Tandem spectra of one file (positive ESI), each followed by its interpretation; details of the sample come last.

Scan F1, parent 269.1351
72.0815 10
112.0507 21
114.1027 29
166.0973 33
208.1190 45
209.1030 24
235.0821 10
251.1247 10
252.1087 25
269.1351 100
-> Ion C10H17N6O3+, likely [M+H]+ of C10H16N6O3; structure open. Retention time: 629 s. CE 30.
Fragment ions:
- 72.0815 C4H10N+
- 112.0507 C4H6N3O+
- 114.1027 C5H12N3+
- 166.0973 C8H12N3O+
- 208.1190 C9H14N5O+ loss of CH3NO2
- 209.1030 C9H13N4O2+ loss of CH4N2O
- 251.1247 C10H15N6O2+ loss of H2O
- 252.1087 C10H14N5O3+ loss of NH3
- 269.1351 C10H17N6O3+ precursor

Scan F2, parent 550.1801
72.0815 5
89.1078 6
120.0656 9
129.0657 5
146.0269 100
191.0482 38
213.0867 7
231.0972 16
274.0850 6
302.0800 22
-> Fragments with one fitting formula: 120.0656 C4H10NO3+, 89.1078 C4H13N2+, 72.0815 C4H10N+. Retention time: 626 s. CE 30.

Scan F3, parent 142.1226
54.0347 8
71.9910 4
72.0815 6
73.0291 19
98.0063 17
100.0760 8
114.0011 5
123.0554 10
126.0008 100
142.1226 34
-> Best ion formula, uncertain: C8H16NO+. Some main peaks are unassigned, so the spectrum may be mixed. Retention time: 623 s. CE 30.

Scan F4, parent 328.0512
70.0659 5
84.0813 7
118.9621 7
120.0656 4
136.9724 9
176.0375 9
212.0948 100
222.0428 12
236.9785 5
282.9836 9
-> Fragments with one fitting formula: 84.0813 C5H10N+, 70.0659 C4H8N+. Retention time: 631 s. CE 30.

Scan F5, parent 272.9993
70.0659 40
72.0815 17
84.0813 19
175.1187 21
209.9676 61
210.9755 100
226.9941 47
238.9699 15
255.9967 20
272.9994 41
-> Neutral losses: CH2O2 to 226.9941. Fragments with one fitting formula: 72.0815 C4H10N+, 70.0659 C4H8N+. Often a marker: 70.0659 (proline immonium); isomers are possible. Tentative formulas, best first: C9H9N2O4S2+ (score 0.27, explains 56%). Retention time: 625 s. CE 30.

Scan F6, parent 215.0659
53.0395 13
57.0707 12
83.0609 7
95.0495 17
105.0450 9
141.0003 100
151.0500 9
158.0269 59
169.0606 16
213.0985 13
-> Ion C8H11N2O5+, likely [M+H]+ of C8H10N2O5; structure open. Some main peaks are unassigned, so the spectrum may be mixed. The spectrum may be mixed. Retention time: 622 s. CE 30.

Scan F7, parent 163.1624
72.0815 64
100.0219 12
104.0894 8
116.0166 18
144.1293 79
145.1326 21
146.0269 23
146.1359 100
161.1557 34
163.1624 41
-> Neutral losses: NH3 to 146.1359. Retention time: 624 s. CE 30.

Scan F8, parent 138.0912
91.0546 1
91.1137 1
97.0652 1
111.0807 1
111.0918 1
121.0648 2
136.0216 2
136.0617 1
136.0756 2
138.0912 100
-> The ion is C8H12NO+. Retention time: 630 s. CE 30.

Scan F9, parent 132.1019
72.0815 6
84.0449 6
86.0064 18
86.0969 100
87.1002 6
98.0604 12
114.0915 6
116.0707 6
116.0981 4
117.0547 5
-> [M+H]+ of C6H13NO2; a weak lead is Leucine, CC(C)CC(N)C(=O)O or something close to it. Retention time: 629 s. CE 30.
Fragment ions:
- 72.0815 C4H10N+ loss of C2H4O2
- 84.0449 C4H6NO+ loss of C2H8O
- 86.0969 C5H12N+ loss of CH2O2
- 98.0604 C5H8NO+ loss of CH6O
- 114.0915 C6H12NO+ loss of H2O
- 116.0707 C5H10NO2+ loss of CH4
Candidates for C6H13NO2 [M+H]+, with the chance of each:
- Leucine, CC(C)CC(N)C(=O)O: 0.13
- Isoleucine, CCC(C)C(N)C(=O)O: 0.09
- not listed: 0.78

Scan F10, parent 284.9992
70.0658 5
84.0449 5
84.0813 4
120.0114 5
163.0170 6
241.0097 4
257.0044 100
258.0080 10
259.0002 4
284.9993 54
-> Neutral losses: CO to 257.0044. Tentative formulas, best first: C10H9N2O4S2+ (score 0.74, explains 77%). If right, neutral C10H8N2O4S2, [M+H]+. Assuming C10H9N2O4S2+: assigned ions: 257.0044 C9H9N2O3S2+, 84.0449 C4H6NO+. Retention time: 625 s. CE 30.

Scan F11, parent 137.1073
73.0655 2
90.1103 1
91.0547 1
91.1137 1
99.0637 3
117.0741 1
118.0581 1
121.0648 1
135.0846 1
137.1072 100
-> Fragments with one fitting formula: 91.0547 C7H7+. Often a marker: 91.0547 (benzyl or tropylium); isomers are possible. Retention time: 627 s. CE 30.

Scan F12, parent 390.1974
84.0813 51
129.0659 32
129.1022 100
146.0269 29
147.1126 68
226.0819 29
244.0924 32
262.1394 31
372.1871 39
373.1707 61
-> [M+H]+ of C15H27N5O7; a weak lead is Gln-Asp-Lys, NCCCCC(NC(=O)C(CC(=O)O)NC(=O)C(N)CCC(N)=O)C(=O)O or something close to it. Retention time: 627 s. CE 30.
Fragment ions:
- 84.0813 C5H10N+
- 129.0659 C5H9N2O2+
- 129.1022 C6H13N2O+
- 147.1126 C6H15N2O2+
- 226.0819 C9H12N3O4+
- 244.0924 C9H14N3O5+
- 262.1394 C10H20N3O5+
- 372.1871 C15H26N5O6+ loss of H2O
- 373.1707 C15H25N4O7+ loss of NH3
Candidates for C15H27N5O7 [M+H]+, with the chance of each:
- Gln-Asp-Lys, NCCCCC(NC(=O)C(CC(=O)O)NC(=O)C(N)CCC(N)=O)C(=O)O: 0.26
- not listed: 0.74

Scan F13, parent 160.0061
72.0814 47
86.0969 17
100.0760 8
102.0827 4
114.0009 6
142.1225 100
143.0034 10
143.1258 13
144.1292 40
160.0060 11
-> The ion is C5H6NO3S+. Another ion of the same compound would help confirm this. Some main peaks are unassigned, so the spectrum may be mixed. Retention time: 629 s. CE 30.

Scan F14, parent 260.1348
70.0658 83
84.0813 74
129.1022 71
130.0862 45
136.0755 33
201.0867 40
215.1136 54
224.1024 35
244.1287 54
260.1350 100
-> Neutral losses: CH3NO to 215.1136. Retention time: 633 s. CE 30.

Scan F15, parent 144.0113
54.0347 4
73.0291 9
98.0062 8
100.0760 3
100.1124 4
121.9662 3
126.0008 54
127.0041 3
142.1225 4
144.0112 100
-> Best ion formula, uncertain: C5H6NO2S+. Retention time: 631 s. CE 30.
Fragment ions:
- 54.0347 C3H4N+ loss of C2H2O2S
- 73.0291 C3H5O2+ loss of C2HNS
- 98.0062 C4H4NS+ loss of CH2O2
- 126.0008 C5H4NOS+ loss of H2O
- 144.0112 C5H6NO2S+ precursor

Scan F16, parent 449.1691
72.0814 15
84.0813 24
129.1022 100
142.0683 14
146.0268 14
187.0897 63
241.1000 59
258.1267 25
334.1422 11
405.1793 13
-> Neutral losses: CO2 to 405.1793. Tentative formulas, best first: C23H27F2N2O3S+ (score 0.55, explains 100%). If right, neutral C23H26F2N2O3S, [M+H]+. Assuming C23H27F2N2O3S+: fragments: 405.1793 C22H27F2N2OS+, 258.1267 C19H16N+, 146.0268 C5H8NO2S+, 129.1022 C6H13N2O+, 84.0813 C5H10N+, 72.0814 C4H10N+. Retention time: 630 s. CE 30.

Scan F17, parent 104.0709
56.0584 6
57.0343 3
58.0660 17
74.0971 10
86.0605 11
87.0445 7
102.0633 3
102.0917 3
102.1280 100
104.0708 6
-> Best ion formula, uncertain: C4H10NO2+. Some main peaks are unassigned, so the spectrum may be mixed. Retention time: 634 s. CE 30.

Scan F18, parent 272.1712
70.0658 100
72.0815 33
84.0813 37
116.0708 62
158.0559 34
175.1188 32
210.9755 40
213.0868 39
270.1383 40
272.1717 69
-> Best ion formula, uncertain: C11H22N5O3+. Class: Carboxylic acids and derivatives. Retention time: 633 s. CE 30.
Fragment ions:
- 70.0658 C4H8N+
- 72.0815 C4H10N+
- 84.0813 C5H10N+
- 116.0708 C5H10NO2+
- 158.0559 C5H8N3O3+
- 175.1188 C6H15N4O2+ loss of C5H7NO
- 272.1717 C11H22N5O3+ precursor
Candidates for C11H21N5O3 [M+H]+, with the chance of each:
- NC(N)=NCCCC(N)C(=O)N1CCCC1C(=O)O: 0.20
- Prolylarginine, N=C(N)NCCCC(NC(=O)C1CCCN1)C(=O)O: 0.12
- not listed: 0.68

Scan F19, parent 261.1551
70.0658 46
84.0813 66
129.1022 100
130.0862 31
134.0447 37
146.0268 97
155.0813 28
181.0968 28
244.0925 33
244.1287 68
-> Ion C10H21N4O4+, likely [M+H]+ of C10H20N4O4; structure open. Retention time: 625 s. CE 30.
Fragment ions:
- 70.0658 C4H8N+
- 84.0813 C5H10N+
- 129.1022 C6H13N2O+
- 130.0862 C6H12NO2+
- 134.0447 C4H8NO4+
- 155.0813 C7H11N2O2+
- 181.0968 C9H13N2O2+ loss of CH8N2O2
- 244.1287 C10H18N3O4+ loss of NH3

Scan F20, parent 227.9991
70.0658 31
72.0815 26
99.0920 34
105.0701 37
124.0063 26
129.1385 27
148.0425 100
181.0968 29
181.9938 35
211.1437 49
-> Ion C5H10NO5S2+, likely [M+H]+ of C5H9NO5S2; structure open. The spectrum may be mixed. Retention time: 633 s. CE 30.

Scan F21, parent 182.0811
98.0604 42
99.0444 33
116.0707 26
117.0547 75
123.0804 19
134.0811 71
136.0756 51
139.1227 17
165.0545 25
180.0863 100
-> Ion C9H12NO3+, likely [M+H]+ of C9H11NO3; structure open. Retention time: 634 s. CE 30.
Fragment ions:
- 98.0604 C5H8NO+ loss of C4H4O2
- 99.0444 C5H7O2+ loss of C4H5NO
- 116.0707 C5H10NO2+ loss of C4H2O
- 117.0547 C5H9O3+ loss of C4H3N
- 123.0804 C8H11O+ loss of CHNO2
- 136.0756 C8H10NO+ loss of CH2O2
- 165.0545 C9H9O3+ loss of NH3

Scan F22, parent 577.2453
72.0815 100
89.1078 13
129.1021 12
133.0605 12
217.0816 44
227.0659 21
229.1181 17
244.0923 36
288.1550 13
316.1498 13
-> Ion C22H37N6O12+, likely [M+H]+ of C22H36N6O12; structure open. Retention time: 630 s. CE 30.
Fragment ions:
- 72.0815 C4H10N+
- 89.1078 C4H13N2+
- 129.1021 C6H13N2O+
- 133.0605 C4H9N2O3+
- 217.0816 C8H13N2O5+
- 227.0659 C9H11N2O5+
- 229.1181 C10H17N2O4+
- 244.0923 C9H14N3O5+
- 288.1550 C12H22N3O5+
- 316.1498 C13H22N3O6+
Candidates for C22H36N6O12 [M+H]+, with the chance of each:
- CC(C)C(NC(=O)C(CC(=O)O)NC(=O)C(N)C(C)O)C(=O)NC(CCC(=O)O)C(=O)NC(CC(N)=O)C(=O)O (in silico): 0.10
- not listed: 0.90

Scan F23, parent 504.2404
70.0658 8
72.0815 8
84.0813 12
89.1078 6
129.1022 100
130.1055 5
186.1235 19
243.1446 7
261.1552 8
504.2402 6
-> Fragments with one fitting formula: 89.1078 C4H13N2+, 84.0813 C5H10N+, 72.0815 C4H10N+, 70.0658 C4H8N+. Tentative formulas, best first: C19H34N7O9+ (score 0.09, explains 96%). Retention time: 628 s. CE 30.

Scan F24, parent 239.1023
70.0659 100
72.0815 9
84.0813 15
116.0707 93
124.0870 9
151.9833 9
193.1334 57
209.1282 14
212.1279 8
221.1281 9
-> Fragments with one fitting formula: 116.0707 C5H10NO2+, 84.0813 C5H10N+, 72.0815 C4H10N+, 70.0659 C4H8N+. Often a marker: 84.0813 (lysine or pipecolate immonium), 70.0659 (proline immonium); isomers are possible. The spectrum may be mixed. Retention time: 626 s. CE 30.

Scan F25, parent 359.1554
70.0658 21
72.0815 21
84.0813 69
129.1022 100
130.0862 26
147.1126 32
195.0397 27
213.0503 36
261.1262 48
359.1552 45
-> Fragments with one fitting formula: 147.1126 C6H15N2O2+, 84.0813 C5H10N+, 72.0815 C4H10N+, 70.0658 C4H8N+. Often a marker: 84.0813 (lysine or pipecolate immonium), 70.0658 (proline immonium); isomers are possible. Retention time: 630 s. CE 30.

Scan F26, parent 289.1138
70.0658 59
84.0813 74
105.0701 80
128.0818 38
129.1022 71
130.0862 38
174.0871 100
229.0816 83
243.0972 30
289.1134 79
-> Fragments with one fitting formula: 174.0871 C6H12N3O3+, 128.0818 C5H10N3O+, 84.0813 C5H10N+, 70.0658 C4H8N+. Often a marker: 84.0813 (lysine or pipecolate immonium), 70.0658 (proline immonium); isomers are possible. Retention time: 632 s. CE 30.

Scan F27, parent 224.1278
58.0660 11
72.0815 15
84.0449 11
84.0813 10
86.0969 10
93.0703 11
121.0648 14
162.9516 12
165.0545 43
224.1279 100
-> Best ion formula, uncertain: C12H18NO3+. Retention time: 630 s. CE 30.
Fragment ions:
- 58.0660 C3H8N+
- 72.0815 C4H10N+
- 84.0449 C4H6NO+
- 84.0813 C5H10N+
- 86.0969 C5H12N+
- 93.0703 C7H9+
- 121.0648 C8H9O+
- 165.0545 C9H9O3+ loss of C3H9N
- 224.1279 C12H18NO3+ precursor

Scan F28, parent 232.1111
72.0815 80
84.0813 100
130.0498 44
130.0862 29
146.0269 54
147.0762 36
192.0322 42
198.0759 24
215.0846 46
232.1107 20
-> Best ion formula, uncertain: C9H18N3O2S+. The call may need more than this one scan. Retention time: 626 s. CE 30.
Fragment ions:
- 72.0815 C4H10N+
- 84.0813 C5H10N+
- 130.0862 C6H12NO2+
- 146.0269 C5H8NO2S+ loss of C4H10N2
- 215.0846 C9H15N2O2S+ loss of NH3
- 232.1107 C9H18N3O2S+ precursor

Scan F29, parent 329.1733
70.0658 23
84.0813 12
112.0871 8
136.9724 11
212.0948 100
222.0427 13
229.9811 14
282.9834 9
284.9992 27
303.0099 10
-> Fragments with one fitting formula: 84.0813 C5H10N+, 70.0658 C4H8N+. Often a marker: 70.0658 (proline immonium); isomers are possible. Retention time: 624 s. CE 30.

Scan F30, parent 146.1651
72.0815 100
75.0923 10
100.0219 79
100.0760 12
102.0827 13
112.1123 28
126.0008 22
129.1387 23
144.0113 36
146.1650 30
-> Tentatively spermidine, NCCCCNCCCN (C7H19N3, [M+H]+). The spectrum may be mixed. Retention time: 623 s. CE 30.

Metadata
Organism: Mus musculus gut microbiota
Instrument: Thermo Q Exactive Orbitrap
Sample metadata: treatment: 13C-cellulose; dose: 4 g/L; time: 24 h; material: culture medium of fecal microbiota; method: HILIC positive mode; matrix: Media
Dataset: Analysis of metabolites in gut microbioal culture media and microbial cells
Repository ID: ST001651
